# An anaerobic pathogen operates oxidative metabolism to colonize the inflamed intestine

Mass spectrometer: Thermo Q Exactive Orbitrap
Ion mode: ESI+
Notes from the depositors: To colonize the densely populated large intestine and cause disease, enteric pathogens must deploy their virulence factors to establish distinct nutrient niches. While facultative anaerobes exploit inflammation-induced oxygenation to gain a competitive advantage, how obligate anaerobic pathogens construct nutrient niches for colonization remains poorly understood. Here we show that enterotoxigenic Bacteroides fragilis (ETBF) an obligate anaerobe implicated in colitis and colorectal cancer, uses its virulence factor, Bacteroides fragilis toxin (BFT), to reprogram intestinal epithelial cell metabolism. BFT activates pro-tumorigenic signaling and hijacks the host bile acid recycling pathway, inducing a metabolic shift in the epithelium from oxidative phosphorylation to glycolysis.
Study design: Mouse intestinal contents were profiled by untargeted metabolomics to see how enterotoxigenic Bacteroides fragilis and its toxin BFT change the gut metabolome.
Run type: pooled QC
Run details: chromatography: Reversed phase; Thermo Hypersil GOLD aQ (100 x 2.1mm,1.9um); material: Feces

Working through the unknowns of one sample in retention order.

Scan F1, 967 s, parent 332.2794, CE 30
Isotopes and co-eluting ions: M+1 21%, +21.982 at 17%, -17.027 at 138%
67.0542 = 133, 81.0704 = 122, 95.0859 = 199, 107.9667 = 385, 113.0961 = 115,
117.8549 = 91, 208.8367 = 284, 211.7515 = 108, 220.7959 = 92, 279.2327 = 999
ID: Ion formula probably C18H38NO4+.
Fragment ions: 279.2327 C18H31O2+ (2 H2O + NH3 lost); 113.0961 C7H13O+; 95.0859 C7H11+; 81.0704 C6H9+; 67.0542 C5H7+
Ranked candidates for C18H34O4 [M+NH4]+: 7-hydroxy-6-oxooctadecanoic acid, CCCCCCCCCCCC(O)C(=O)CCCCC(=O)O 0.14; none of these 0.86

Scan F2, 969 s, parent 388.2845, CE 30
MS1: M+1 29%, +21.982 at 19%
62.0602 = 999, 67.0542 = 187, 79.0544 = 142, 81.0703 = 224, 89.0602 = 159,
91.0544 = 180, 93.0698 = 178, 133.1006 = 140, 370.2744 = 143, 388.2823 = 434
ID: A weak lead: NAE 22:6;O, C24H37NO3, [M+H]+.
Fragment ions: 388.2823 C24H38NO3+ (precursor); 370.2744 C24H36NO2+ (H2O lost); 133.1006 C10H13+; 93.0698 C7H9+; 91.0544 C7H7+; 81.0703 C6H9+; 79.0544 C6H7+; 67.0542 C5H7+; 62.0602 C2H8NO+

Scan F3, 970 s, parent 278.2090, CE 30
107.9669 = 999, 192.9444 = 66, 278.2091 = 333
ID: Composition C15H29NNaO2+; not identified further. This ion alone may not settle the call. Some main peaks are unassigned, so the spectrum may be mixed. The spectrum may be mixed.

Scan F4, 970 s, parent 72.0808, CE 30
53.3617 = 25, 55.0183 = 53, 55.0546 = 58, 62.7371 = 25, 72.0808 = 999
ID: Composition C4H10N+; not identified further. A better scan would help confirm this.

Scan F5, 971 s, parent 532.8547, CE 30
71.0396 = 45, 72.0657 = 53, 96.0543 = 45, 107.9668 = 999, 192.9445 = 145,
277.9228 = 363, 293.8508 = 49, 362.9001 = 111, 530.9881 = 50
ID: Reads as inorganic or metal-containing ion.

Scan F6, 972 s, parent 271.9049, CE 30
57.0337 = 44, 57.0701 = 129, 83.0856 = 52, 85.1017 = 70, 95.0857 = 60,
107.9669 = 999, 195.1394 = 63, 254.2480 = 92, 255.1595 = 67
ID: Reads as inorganic or metal-containing ion. The spectrum may be mixed.

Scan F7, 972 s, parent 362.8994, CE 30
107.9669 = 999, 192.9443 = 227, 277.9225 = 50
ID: Probably not a sample metabolite as such: salt cluster ion, N4O12Na5+.

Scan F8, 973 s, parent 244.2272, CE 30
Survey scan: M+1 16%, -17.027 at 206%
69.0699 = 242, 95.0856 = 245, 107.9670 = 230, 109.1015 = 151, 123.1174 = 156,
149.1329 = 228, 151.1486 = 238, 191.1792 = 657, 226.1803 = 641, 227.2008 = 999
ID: Likely formula C14H26O2 ([M+NH4]+, ion C14H30NO2+).
Fragment ions: 227.2008 C14H27O2+ (NH3 lost); 191.1792 C14H23+ (2 H2O + NH3 lost); 151.1486 C11H19+ (C3H11NO2 lost); 149.1329 C11H17+ (C3H13NO2 lost); 123.1174 C9H15+; 109.1015 C8H13+; 95.0856 C7H11+; 69.0699 C5H9+

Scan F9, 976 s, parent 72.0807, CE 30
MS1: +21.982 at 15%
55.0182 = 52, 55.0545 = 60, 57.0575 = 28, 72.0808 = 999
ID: Likely formula C4H9N ([M+H]+, ion C4H10N+).
Fragment ions: 72.0808 C4H10N+ (precursor); 55.0545 C4H7+ (NH3 lost)
Ranked candidates for C4H9N [M+H]+: Pyrrolidine, C1CCNC1 0.35; butan-2-imine, CCC(C)=N 0.04; none of these 0.61

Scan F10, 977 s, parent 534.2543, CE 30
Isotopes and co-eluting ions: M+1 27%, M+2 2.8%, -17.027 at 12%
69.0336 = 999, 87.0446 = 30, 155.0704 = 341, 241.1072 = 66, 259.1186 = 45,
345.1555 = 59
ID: [M+NH4]+ of C24H36O12; best candidate, uncertain: CC1CC(=O)OC(C)CC(=O)OC(C)CC(=O)OC(C)CC(=O)OC(C)CC(=O)OC(C)CC(=O)O1.
Fragment ions: 345.1555 C16H25O8+; 259.1186 C12H19O6+; 241.1072 C12H17O5+; 155.0704 C8H11O3+; 69.0336 C4H5O+
Ranked candidates for C24H36O12 [M+NH4]+: CC1CC(=O)OC(C)CC(=O)OC(C)CC(=O)OC(C)CC(=O)OC(C)CC(=O)OC(C)CC(=O)O1 0.53; none of these 0.47

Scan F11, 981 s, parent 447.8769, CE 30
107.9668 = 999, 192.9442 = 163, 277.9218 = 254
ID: Probably not a sample metabolite as such: salt cluster ion, N5O15Na6+.

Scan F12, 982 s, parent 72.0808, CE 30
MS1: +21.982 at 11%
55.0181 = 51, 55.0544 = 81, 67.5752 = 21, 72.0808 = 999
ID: Composition C4H10N+; not identified further. A better scan would help confirm this.
Fragment ions: 72.0808 C4H10N+ (precursor); 55.0544 C4H7+ (NH3 lost)

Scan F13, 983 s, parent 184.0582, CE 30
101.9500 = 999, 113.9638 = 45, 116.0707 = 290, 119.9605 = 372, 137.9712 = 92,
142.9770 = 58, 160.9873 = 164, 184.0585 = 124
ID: Reads as inorganic or metal-containing ion. The spectrum may be mixed.

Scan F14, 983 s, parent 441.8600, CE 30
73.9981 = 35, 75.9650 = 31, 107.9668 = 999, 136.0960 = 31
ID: Reads as inorganic or metal-containing ion.

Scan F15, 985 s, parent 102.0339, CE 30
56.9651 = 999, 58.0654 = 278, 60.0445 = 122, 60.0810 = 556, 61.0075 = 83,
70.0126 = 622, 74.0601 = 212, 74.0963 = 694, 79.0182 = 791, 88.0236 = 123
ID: No confident match or formula. The spectrum may be mixed.
